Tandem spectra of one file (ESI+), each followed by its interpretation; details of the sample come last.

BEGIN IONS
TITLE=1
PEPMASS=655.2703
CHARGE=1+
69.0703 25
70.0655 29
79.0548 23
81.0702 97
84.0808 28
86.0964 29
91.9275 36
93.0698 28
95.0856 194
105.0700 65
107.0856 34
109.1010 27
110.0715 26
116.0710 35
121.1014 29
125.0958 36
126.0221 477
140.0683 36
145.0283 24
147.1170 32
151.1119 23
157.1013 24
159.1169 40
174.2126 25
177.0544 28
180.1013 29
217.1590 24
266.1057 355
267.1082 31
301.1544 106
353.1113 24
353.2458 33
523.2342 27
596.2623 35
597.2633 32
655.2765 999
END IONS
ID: Fragments with one fitting formula: 159.1169 C12H15+, 157.1013 C12H13+, 147.1170 C11H15+, 116.0710 C5H10NO2+, 109.1010 C8H13+, 107.0856 C8H11+, 105.0700 C8H9+, 95.0856 C7H11+, 93.0698 C7H9+, 86.0964 C5H12N+, 84.0808 C5H10N+, 81.0702 C6H9+, 70.0655 C4H8N+, 69.0703 C5H9+. Ranked ion formulas (unconfirmed): C30H43N2O14+ (score 0.09, explains 89%). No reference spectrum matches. RT = 4.2 min

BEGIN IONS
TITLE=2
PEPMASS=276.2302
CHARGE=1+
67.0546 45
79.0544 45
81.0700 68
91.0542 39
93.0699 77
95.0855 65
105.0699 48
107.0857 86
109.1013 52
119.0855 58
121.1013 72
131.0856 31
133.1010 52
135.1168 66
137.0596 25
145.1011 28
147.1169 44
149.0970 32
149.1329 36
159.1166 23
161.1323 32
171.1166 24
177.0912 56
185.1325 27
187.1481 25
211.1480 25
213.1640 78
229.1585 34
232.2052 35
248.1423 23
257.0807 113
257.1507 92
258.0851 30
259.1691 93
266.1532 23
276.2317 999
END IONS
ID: Fragments with one fitting formula: 161.1323 C12H17+, 159.1166 C12H15+, 145.1011 C11H13+, 135.1168 C10H15+, 119.0855 C9H11+, 109.1013 C8H13+, 95.0855 C7H11+, 91.0542 C7H7+, 81.0700 C6H9+, 67.0546 C5H7+. Often a marker: 91.0542 (benzyl or tropylium); isomers are possible. No confident formula. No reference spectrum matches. RT = 4.3 min

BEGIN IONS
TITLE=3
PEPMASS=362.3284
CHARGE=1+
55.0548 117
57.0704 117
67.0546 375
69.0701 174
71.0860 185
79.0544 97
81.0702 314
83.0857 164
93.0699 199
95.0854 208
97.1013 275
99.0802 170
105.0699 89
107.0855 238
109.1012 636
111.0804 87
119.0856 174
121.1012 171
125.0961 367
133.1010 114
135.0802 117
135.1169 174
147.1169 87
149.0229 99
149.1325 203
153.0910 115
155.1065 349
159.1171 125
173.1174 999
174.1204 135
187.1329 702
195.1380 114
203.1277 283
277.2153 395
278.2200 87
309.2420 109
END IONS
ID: Fragments with one fitting formula: 159.1171 C12H15+, 149.1325 C11H17+, 147.1169 C11H15+, 135.1169 C10H15+, 119.0856 C9H11+, 109.1012 C8H13+, 107.0855 C8H11+, 105.0699 C8H9+, 97.1013 C7H13+, 95.0854 C7H11+, 93.0699 C7H9+, 83.0857 C6H11+, 81.0702 C6H9+, 79.0544 C6H7+, 71.0860 C5H11+, 69.0701 C5H9+, 67.0546 C5H7+, 57.0704 C4H9+, 55.0548 C4H7+. Ranked ion formulas (unconfirmed): C20H44NO4+ (score 0.19, explains 89%). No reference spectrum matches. RT = 4.5 min

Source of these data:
Species: Mus musculus
Instrument: Q Exactive
Study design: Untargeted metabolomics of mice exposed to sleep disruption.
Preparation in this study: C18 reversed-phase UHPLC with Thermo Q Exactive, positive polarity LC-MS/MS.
Treatment: sleep disruption (group not specified)
Method: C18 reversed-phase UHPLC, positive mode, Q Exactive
Strain: C57BL/6N
Project: ONR MouseStudy
